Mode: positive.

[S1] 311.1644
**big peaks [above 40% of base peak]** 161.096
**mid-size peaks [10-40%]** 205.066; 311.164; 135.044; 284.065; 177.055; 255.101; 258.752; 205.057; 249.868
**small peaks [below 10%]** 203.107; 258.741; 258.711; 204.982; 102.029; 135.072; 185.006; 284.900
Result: [M+H]+ of C20H22O3; best candidate, uncertain: Avobenzone, COc1ccc(C(=O)CC(=O)c2ccc(C(C)(C)C)cc2)cc1. Class: Linear 1,3-diarylpropanoids. Elutes at 22.0 min.
Fragment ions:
  135.044: C8H7O2+ (loss of C12H16O)
  161.096: C11H13O+ (loss of C9H10O2)
  177.055: C10H9O3+ (loss of C10H14)
  203.107: C13H15O2+ (loss of C7H8O)
  311.164: precursor
Ranked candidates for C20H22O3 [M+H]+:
  Avobenzone, COc1ccc(C(=O)CC(=O)c2ccc(C(C)(C)C)cc2)cc1 (0.58)
  not listed (0.42)

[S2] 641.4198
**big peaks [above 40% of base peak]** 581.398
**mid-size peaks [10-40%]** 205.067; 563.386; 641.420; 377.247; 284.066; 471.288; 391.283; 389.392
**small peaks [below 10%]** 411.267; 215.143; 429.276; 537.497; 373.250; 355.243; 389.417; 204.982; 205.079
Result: Best ion formula, uncertain: C42H57O5+. Elutes at 22.9 min.
Fragment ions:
  215.143: C15H19O+
  355.243: C27H31+
  377.247: C26H33O2+
  411.267: C30H35O+
  471.288: C32H39O3+ (loss of C10H18O2)
  581.398: C40H53O3+ (loss of C2H4O2)
  641.420: precursor
Ranked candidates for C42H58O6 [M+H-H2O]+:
  Fucoxanthin, CC(=O)OC1CC(C)(C)C(=C=CC(C)=CC=CC(C)=CC=CC=C(C)C=CC=C(C)C(=O)CC23OC2(C)CC(O)CC3(C)C)C(C)(O)C1 (0.25)
  not listed (0.75)

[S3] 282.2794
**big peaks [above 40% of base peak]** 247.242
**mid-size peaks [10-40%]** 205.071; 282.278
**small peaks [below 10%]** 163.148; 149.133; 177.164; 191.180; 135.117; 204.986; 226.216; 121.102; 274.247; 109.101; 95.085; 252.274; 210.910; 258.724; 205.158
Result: Ion formula C18H36NO+; adduct and structure open. A better scan would help confirm this. Elutes at 23.4 min.
Fragment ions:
  95.085: C7H11+ (loss of C11H25NO)
  109.101: C8H13+ (loss of C10H23NO)
  121.102: C9H13+ (loss of C9H23NO)
  135.117: C10H15+ (loss of C8H21NO)
  149.133: C11H17+ (loss of C7H19NO)
  226.216: C14H28NO+ (loss of C4H8)
  247.242: C18H31+ (loss of H2O + NH3)
  282.278: precursor

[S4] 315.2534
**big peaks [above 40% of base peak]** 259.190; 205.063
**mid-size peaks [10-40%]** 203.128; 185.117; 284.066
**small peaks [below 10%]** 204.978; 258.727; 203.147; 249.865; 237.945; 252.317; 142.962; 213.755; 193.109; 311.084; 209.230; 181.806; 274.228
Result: [M+H]+ of C18H34O4; best candidate, uncertain: Dibutyl sebacate, CCCCOC(=O)CCCCCCCCC(=O)OCCCC. Class: Fatty Acyls. A better scan would help confirm this. Elutes at 23.7 min.
Fragment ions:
  185.117: C10H17O3+ (loss of C8H18O)
  203.128: C10H19O4+ (loss of C8H16)
  259.190: C14H27O4+ (loss of C4H8)
Ranked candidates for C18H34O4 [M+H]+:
  Dibutyl sebacate, CCCCOC(=O)CCCCCCCCC(=O)OCCCC (0.54)
  not listed (0.46)

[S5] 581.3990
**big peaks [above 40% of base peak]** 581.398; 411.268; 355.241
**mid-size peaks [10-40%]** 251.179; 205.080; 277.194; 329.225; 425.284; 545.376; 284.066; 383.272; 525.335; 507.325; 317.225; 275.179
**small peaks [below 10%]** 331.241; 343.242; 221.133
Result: Likely formula C40H52O3 ([M+H]+, ion C40H53O3+). Class: Prenol lipids. Elutes at 26.3 min.
Fragment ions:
  221.133: C17H17+
  251.179: C19H23+
  275.179: C21H23+
  277.194: C21H25+
  329.225: C25H29+
  331.241: C25H31+
  343.242: C26H31+
  355.241: C27H31+
  411.268: C30H35O+ (loss of C10H18O2)
  425.284: C31H37O+ (loss of C9H16O2)
  507.325: C36H43O2+ (loss of C4H10O)
  525.335: C36H45O3+ (loss of C4H8)
  581.398: precursor

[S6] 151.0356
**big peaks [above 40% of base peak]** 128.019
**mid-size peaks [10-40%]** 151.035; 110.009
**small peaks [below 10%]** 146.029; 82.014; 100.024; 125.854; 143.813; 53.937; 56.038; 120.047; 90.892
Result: Reads as magnesium adduct ion (MgC5H7N2O2+). Elutes at 37.3 min.

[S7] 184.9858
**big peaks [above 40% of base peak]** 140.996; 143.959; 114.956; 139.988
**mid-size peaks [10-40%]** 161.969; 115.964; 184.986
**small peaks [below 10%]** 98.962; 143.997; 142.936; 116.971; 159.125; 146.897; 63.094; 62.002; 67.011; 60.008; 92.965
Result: Likely inorganic or metal-containing ion. Elutes at 37.4 min.

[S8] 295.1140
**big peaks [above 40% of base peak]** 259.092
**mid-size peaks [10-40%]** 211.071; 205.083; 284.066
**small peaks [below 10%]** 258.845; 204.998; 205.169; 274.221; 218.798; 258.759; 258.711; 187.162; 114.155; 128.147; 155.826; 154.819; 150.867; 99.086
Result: Best ion formula, uncertain: C10H19N2O8+. A better scan would help confirm this. Elutes at 37.7 min.
Fragment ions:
  211.071: C9H11N2O4+ (loss of CH8O4)
  259.092: C10H15N2O6+ (loss of 2 H2O)

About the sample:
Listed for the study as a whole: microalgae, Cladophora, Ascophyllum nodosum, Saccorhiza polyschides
Instrument: LTQ Orbitrap
Sample metadata: extract: ethyl acetate; material: microalgal culture extract; strain: CCAP 931-6
Title: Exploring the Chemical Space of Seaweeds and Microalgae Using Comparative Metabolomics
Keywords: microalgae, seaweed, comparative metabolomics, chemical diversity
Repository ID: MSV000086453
